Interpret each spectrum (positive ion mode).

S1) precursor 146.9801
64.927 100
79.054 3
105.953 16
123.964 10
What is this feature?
Likely inorganic or metal-containing ion. This scan alone may not settle the call. (p = 0.56). Eluted at 994 s.

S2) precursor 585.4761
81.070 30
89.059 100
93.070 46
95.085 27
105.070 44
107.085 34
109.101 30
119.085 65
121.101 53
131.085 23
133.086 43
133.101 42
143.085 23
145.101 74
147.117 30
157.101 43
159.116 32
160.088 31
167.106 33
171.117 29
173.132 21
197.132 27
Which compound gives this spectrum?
Small ions: 173.132 C13H17+, 171.117 C13H15+, 167.106 C10H15O2+, 159.116 C12H15+, 157.101 C12H13+, 147.117 C11H15+, 145.101 C11H13+, 143.085 C11H11+, 133.101 C10H13+, 133.086 C6H13O3+, 131.085 C10H11+, 121.101 C9H13+, 119.085 C9H11+, 109.101 C8H13+, 107.085 C8H11+, 105.070 C8H9+, 95.085 C7H11+, 93.070 C7H9+, 89.059 C4H9O2+, 81.070 C6H9+. Commonly read as 133.086 (polyethylene glycol unit), 89.059 (polyethylene glycol unit), though other structures fit. No confident formula. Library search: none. Eluted at 1010 s.

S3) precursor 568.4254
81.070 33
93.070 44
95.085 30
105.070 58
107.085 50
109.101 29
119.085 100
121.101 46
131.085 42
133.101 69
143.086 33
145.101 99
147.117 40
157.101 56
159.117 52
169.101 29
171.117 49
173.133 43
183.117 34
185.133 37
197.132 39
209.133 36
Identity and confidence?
Tentative composition C40H55O2+. The selected precursor is its M+1 isotope peak. (p = 0.67). Eluted at 1005 s.

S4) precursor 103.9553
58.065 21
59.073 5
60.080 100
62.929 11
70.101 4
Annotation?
No confident formula. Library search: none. Eluted at 1005 s.

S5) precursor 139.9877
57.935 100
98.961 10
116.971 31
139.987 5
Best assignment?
Likely inorganic or metal-containing ion. (p = 0.80). Eluted at 1003 s.

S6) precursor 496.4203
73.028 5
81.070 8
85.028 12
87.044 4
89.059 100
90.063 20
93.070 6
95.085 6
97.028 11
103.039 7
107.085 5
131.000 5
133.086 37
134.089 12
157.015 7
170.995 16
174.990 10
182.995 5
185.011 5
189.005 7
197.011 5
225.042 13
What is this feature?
C26H58NO7+; most likely C26H54O7 as [M+NH4]+. No structure assigned. Class: Organooxygen compounds. This scan alone may not settle the call. (p = 0.91). Eluted at 1009 s.
Peaks:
- 107.085 C8H11+
- 103.039 C4H7O3+
- 97.028 C5H5O2+
- 95.085 C7H11+
- 93.070 C7H9+
- 87.044 C4H7O2+
- 85.028 C4H5O2+
- 81.070 C6H9+
- 73.028 C3H5O2+
Candidates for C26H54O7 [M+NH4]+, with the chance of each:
- 42% 3,6,9,12,15,18-Hexaoxadotriacontan-1-ol, CCCCCCCCCCCCCCOCCOCCOCCOCCOCCOCCO
- 58% not listed

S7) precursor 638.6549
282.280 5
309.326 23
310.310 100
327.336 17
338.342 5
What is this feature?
Ranked ion formulas (unconfirmed): C40H84N3O2+ 0.17. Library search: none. Eluted at 1007 s.

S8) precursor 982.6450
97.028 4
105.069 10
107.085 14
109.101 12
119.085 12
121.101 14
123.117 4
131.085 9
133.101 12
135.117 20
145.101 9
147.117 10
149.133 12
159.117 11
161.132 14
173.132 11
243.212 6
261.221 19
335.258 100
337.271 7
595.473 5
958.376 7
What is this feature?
Small ions: 173.132 C13H17+, 161.132 C12H17+, 159.117 C12H15+, 149.133 C11H17+, 147.117 C11H15+, 145.101 C11H13+, 135.117 C10H15+, 133.101 C10H13+, 131.085 C10H11+, 121.101 C9H13+, 119.085 C9H11+, 109.101 C8H13+, 107.085 C8H11+, 105.069 C8H9+. No confident formula. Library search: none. Eluted at 1006 s.

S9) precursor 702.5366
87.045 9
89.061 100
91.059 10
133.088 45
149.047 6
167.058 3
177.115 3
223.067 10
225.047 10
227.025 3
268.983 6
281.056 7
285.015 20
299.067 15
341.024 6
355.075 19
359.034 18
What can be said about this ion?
Tentative composition C35H76NO12+. This scan alone may not settle the call. Eluted at 1008 s.

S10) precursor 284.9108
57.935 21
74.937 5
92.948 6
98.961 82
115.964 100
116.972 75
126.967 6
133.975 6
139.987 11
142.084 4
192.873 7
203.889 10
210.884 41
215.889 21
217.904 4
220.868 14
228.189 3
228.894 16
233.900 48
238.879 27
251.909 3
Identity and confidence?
Likely inorganic or metal-containing ion. (p = 0.80). Eluted at 993 s.

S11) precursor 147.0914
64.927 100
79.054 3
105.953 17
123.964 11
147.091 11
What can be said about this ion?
Tentative composition C9H11N2+. This spectrum alone may not be enough to confirm it. Some main peaks are unassigned, so the spectrum may be mixed. Eluted at 994 s.

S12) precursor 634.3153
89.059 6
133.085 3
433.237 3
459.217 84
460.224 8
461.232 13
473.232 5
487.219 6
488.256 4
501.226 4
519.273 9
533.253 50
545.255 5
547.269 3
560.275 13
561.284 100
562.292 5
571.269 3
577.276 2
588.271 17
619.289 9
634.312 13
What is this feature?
Mass differences fit C2H6O to 588.271. Small ions: 89.059 C4H9O2+. No confident formula. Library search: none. Eluted at 998 s.

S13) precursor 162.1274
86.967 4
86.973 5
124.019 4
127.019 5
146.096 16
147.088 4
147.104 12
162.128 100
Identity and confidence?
The ion is C11H16N+. This scan alone may not settle the call. (p = 0.92). Eluted at 1003 s.
Peaks:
- 162.128 C11H16N+ (precursor)
- 147.104 C10H13N+•
- 146.096 C10H12N+ (CH4 lost)

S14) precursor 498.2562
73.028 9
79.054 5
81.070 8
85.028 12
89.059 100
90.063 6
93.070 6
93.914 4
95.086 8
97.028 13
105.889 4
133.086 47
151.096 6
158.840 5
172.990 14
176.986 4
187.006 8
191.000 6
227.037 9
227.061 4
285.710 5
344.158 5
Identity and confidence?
Small ions: 133.086 C6H13O3+, 97.028 C5H5O2+, 95.086 C7H11+, 93.070 C7H9+, 89.059 C4H9O2+, 85.028 C4H5O2+, 81.070 C6H9+, 73.028 C3H5O2+. Commonly read as 133.086 (polyethylene glycol unit), 89.059 (polyethylene glycol unit), though other structures fit. No confident formula. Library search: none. Eluted at 1008 s.

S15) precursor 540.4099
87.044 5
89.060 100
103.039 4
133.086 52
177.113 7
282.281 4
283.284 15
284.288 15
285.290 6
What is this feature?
Small ions: 89.060 C4H9O2+, 87.044 C4H7O2+. Commonly read as 89.060 (polyethylene glycol unit), though other structures fit. No confident formula. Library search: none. Eluted at 993 s.

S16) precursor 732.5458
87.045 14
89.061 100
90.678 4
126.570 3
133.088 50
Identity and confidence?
Tentative composition C36H78NO13+. This scan alone may not settle the call. Eluted at 997 s.

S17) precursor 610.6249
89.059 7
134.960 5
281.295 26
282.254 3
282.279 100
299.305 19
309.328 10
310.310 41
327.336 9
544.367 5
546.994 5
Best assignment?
Ranked ion formulas (unconfirmed): C38H80N3O2+ 0.82. If right, neutral C38H79N3O2, [M+H]+. Under C38H80N3O2+: peaks explained: 327.336 C20H43N2O+, 310.310 C20H40NO+, 299.305 C18H39N2O+, 282.279 C18H36NO+, 281.295 C18H37N2+. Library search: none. Eluted at 995 s.

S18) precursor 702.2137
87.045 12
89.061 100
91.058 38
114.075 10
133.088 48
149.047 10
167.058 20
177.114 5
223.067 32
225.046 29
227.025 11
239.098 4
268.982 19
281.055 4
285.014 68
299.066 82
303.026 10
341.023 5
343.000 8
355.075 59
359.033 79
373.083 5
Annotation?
Likely siloxane background ion. (p = 0.95). Eluted at 1008 s.

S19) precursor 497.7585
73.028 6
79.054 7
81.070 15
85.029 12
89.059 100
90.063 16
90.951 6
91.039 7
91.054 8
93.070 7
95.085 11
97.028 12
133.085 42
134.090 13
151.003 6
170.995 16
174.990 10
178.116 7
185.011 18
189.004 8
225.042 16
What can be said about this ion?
Small ions: 133.085 C6H13O3+, 97.028 C5H5O2+, 95.085 C7H11+, 93.070 C7H9+, 91.054 C7H7+, 91.039 C3H7O3+, 89.059 C4H9O2+, 85.029 C4H5O2+, 81.070 C6H9+, 79.054 C6H7+, 73.028 C3H5O2+. Commonly read as 133.085 (polyethylene glycol unit), 89.059 (polyethylene glycol unit), though other structures fit. No confident formula. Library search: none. Eluted at 1008 s.

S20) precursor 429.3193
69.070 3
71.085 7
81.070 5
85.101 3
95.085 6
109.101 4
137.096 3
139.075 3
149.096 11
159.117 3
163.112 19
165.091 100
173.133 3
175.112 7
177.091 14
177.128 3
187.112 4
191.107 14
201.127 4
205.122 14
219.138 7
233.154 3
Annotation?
Small ions: 165.091 C10H13O2+, 163.112 C11H15O+, 149.096 C10H13O+, 95.085 C7H11+, 81.070 C6H9+, 71.085 C5H11+. Ranked ion formulas (unconfirmed): C22H46NaO6+ 0.12. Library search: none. Eluted at 995 s.

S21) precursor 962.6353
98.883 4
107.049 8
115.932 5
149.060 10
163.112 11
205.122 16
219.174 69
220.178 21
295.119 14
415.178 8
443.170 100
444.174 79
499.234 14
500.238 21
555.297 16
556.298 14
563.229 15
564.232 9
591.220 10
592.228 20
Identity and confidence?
Tentative composition C57H88NO11+. (p = 0.81). Eluted at 1003 s.
Peaks:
- 592.228 C33H36O10+•
- 555.297 C35H41NO5+•
- 499.234 C31H33NO5+•
- 444.174 C34H22N+
- 443.170 C24H27O8+
- 295.119 C18H17NO3+•
- 219.174 C15H23O+
- 205.122 C13H17O2+
- 163.112 C11H15O+
- 149.060 C9H9O2+
- 107.049 C7H7O+

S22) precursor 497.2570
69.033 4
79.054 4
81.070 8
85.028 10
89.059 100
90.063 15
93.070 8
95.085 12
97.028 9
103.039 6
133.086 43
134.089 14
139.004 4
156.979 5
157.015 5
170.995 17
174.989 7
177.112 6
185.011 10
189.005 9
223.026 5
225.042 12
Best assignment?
Small ions: 133.086 C6H13O3+, 103.039 C4H7O3+, 97.028 C5H5O2+, 95.085 C7H11+, 93.070 C7H9+, 89.059 C4H9O2+, 85.028 C4H5O2+, 81.070 C6H9+. Commonly read as 133.086 (polyethylene glycol unit), 89.059 (polyethylene glycol unit), though other structures fit. Ranked ion formulas (unconfirmed): C26H41O7S+ 0.21. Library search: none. Eluted at 1009 s.

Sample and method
Organism: Piper arboreum
Study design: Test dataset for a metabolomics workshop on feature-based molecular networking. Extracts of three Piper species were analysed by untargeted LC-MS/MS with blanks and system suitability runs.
Method: Orbitrap ID-X, LC-MS/MS
Dataset: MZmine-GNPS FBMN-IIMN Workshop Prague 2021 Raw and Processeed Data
